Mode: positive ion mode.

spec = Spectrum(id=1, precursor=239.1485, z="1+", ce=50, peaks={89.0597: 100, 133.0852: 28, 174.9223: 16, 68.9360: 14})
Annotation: Tentatively pentaethylene glycol, OCCOCCOCCOCCOCCO (C10H22O6, [M+H]+). (p = 0.59). RT 0.6 min.
Annotated peaks: 133.0852 = C6H13O3+ loss of C4H10O3; 89.0597 = C4H9O2+ loss of C6H14O4
Ranked candidates for C10H22O6 [M+H]+: pentaethylene glycol, OCCOCCOCCOCCOCCO, p=0.59; other, p=0.41

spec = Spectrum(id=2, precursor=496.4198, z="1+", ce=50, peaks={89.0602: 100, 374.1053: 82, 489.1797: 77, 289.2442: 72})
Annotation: Tentative composition C26H58NO7+. This scan alone may not settle the call. RT 0.7 min.

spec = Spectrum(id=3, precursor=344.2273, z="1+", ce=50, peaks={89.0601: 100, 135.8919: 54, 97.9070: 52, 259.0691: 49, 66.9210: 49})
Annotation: Tentatively heptaethylene glycol, OCCOCCOCCOCCOCCOCCOCCO (C14H30O8, [M+NH4]+). Some main peaks are unassigned, so the spectrum may be mixed. RT 0.6 min.

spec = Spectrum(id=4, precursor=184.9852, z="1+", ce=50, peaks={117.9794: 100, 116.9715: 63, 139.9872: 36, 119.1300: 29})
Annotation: Reads as inorganic or metal-containing ion. (p = 0.65). RT 0.6 min.

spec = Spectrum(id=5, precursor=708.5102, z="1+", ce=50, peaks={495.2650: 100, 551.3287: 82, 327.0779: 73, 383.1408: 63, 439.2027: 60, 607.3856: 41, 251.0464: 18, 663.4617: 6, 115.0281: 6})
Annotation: Candidate ion formulas, none certain: C44H71NO4P+ (81% of fragment height). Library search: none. RT 0.7 min.

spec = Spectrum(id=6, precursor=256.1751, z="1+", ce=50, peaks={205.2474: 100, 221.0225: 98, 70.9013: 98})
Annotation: The ion is C10H26NO6+. Another ion of the same compound would help confirm this. Some main peaks are unassigned, so the spectrum may be mixed. RT 0.6 min.

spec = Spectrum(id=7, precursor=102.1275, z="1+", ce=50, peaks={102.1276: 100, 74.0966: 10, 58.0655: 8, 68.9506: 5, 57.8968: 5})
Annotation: Likely formula C6H15N ([M+H]+, ion C6H16N+). (p = 0.84). RT 0.6 min.
Annotated peaks: 102.1276 = C6H16N+ (precursor); 74.0966 = C4H12N+ loss of C2H4; 58.0655 = C3H8N+ loss of C3H8
Ranked candidates for C6H15N [M+H]+: Triethylamine, CCN(CC)CC, p=0.41; hexylamine, CCCCCCN, p=0.25; 1,3-Dimethylbutylamine, CC(C)CC(C)N, p=0.04; other, p=0.30

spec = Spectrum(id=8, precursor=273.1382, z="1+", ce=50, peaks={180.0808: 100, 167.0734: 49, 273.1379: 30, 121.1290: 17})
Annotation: The ion is C19H17N2+. This scan alone may not settle the call. (p = 0.94). RT 0.6 min.
Annotated peaks: 273.1379 = C19H17N2+ (precursor); 180.0808 = C13H10N+ loss of C6H7N; 167.0734 = C12H9N+•
Ranked candidates for C19H16N2 [M+H]+: N,N'-diphenylbenzenecarboximidamide, c1ccc(N=C(Nc2ccccc2)c2ccccc2)cc1, p=0.11; N-(benzhydrylideneamino)aniline, c1ccc(NN=C(c2ccccc2)c2ccccc2)cc1, p=0.03; other, p=0.86

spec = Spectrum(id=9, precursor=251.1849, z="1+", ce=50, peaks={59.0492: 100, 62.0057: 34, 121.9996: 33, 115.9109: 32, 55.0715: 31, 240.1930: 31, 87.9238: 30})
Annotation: Tentative composition C12H27O5+. This scan alone may not settle the call. Some main peaks are unassigned, so the spectrum may be mixed. RT 0.7 min.

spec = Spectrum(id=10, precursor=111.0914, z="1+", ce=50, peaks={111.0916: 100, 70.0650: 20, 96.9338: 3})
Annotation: The ion is C6H11N2+. This scan alone may not settle the call. (p = 0.97). RT 0.6 min.
Annotated peaks: 111.0916 = C6H11N2+ (precursor); 70.0650 = C4H8N+ loss of C2H3N

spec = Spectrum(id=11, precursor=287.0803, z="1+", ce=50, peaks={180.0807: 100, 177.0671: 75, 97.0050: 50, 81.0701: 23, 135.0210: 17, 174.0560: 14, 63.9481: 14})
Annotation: Likely formula C9H20O6P2 ([M+H]+, ion C9H21O6P2+). (p = 0.73). RT 0.6 min.
Annotated peaks: 177.0671 = C7H14O3P+ loss of C2H7O3P; 135.0210 = C4H8O3P+ loss of C5H13O3P; 97.0050 = CH6O3P+ loss of C8H15O3P; 81.0701 = C6H9+
Ranked candidates for C9H20O6P2 [M+H]+: CCC1(COP(C)(=O)OC)COP(C)(=O)OC1, p=0.40; other, p=0.60

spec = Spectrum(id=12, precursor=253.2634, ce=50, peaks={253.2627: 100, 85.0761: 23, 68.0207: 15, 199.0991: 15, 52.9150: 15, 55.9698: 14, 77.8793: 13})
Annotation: Tentative composition C16H33N2+. This scan alone may not settle the call. RT 0.6 min.

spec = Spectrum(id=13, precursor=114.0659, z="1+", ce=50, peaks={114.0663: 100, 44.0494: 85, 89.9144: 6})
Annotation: Likely Creatinine, CN1CC(=O)NC1=N (C4H7N3O, [M+H]+). This scan alone may not settle the call. (p = 0.74). RT 0.6 min.
Annotated peaks: 114.0663 = C4H8N3O+ (precursor); 44.0494 = C2H6N+ loss of C2H2N2O
Ranked candidates for C4H7N3O [M+H]+: Creatinine, CN1CC(=O)NC1=N, p=0.74; other, p=0.26

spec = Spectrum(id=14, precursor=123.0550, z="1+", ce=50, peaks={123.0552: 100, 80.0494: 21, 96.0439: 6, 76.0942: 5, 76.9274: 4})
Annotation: Tentatively Isonicotinamide, NC(=O)c1ccncc1 or a related isomer (C6H6N2O, [M+H]+). (p = 0.53). RT 0.6 min.
Annotated peaks: 123.0552 = C6H7N2O+ (precursor); 96.0439 = C5H6NO+ loss of HCN; 80.0494 = C5H6N+ loss of HNCO
Ranked candidates for C6H6N2O [M+H]+: Nicotinamide, NC(=O)c1cccnc1, p=0.30; Isonicotinamide, NC(=O)c1ccncc1, p=0.30; other, p=0.40

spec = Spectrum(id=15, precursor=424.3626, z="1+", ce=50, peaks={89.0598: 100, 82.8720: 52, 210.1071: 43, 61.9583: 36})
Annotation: Tentative composition C22H50NO6+. This scan alone may not settle the call. Some main peaks are unassigned, so the spectrum may be mixed. RT 0.7 min.

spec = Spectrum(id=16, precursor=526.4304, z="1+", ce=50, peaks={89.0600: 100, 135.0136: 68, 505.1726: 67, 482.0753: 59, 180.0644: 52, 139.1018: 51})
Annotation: The ion is C27H60NO8+. This scan alone may not settle the call. Some main peaks are unassigned, so the spectrum may be mixed. RT 0.7 min.

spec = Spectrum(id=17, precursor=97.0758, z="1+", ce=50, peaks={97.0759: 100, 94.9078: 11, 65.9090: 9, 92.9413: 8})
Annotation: Tentative composition C5H9N2+. RT 0.7 min.

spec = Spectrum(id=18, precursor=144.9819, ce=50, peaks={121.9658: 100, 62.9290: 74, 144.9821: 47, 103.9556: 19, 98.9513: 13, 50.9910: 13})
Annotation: Reads as inorganic or metal-containing ion. (p = 0.65). RT 0.7 min.

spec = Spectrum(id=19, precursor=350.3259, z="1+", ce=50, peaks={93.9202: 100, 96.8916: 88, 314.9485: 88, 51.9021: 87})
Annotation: The ion is C19H44NO4+. This scan alone may not settle the call. Some main peaks are unassigned, so the spectrum may be mixed. RT 0.6 min.

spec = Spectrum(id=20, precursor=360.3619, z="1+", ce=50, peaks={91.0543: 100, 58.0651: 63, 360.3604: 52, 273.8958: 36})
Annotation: Tentatively Cetalkonium, CCCCCCCCCCCCCCCC[N+](C)(C)Cc1ccccc1 or a related isomer (C25H46N, [M]+). (p = 0.63). RT 0.7 min.
Annotated peaks: 360.3604 = C25H46N+ (precursor); 91.0543 = C7H7+; 58.0651 = C3H8N+
Ranked candidates for C25H46N [M]+: Cetalkonium, CCCCCCCCCCCCCCCC[N+](C)(C)Cc1ccccc1, p=0.63; benzyl-(2-ethyltetradecyl)-dimethylazanium, CCCCCCCCCCCCC(CC)C[N+](C)(C)Cc1ccccc1, p=0.03; benzyl-dimethyl-(2-methylpentadecyl)azanium, CCCCCCCCCCCCCC(C)C[N+](C)(C)Cc1ccccc1, p=0.03; other, p=0.31

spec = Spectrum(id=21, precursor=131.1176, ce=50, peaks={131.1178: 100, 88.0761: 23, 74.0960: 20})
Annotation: Likely formula C6H14N2O ([M+H]+, ion C6H15N2O+). This scan alone may not settle the call. (p = 0.74). RT 0.6 min.
Annotated peaks: 131.1178 = C6H15N2O+ (precursor); 88.0761 = C4H10NO+ loss of C2H5N; 74.0960 = C4H12N+ loss of C2H3NO

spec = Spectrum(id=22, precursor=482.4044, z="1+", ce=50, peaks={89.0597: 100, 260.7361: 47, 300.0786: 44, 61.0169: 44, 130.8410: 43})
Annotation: The ion is C25H56NO7+. This scan alone may not settle the call. RT 0.6 min.

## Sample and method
Species: Homo sapiens (uninfected)
Acquired on: Thermo Orbitrap Exploris 240
Treatment: vehicle (DMSO)
Material: red blood cells
Health: uninfected
Time: 12 h
Sample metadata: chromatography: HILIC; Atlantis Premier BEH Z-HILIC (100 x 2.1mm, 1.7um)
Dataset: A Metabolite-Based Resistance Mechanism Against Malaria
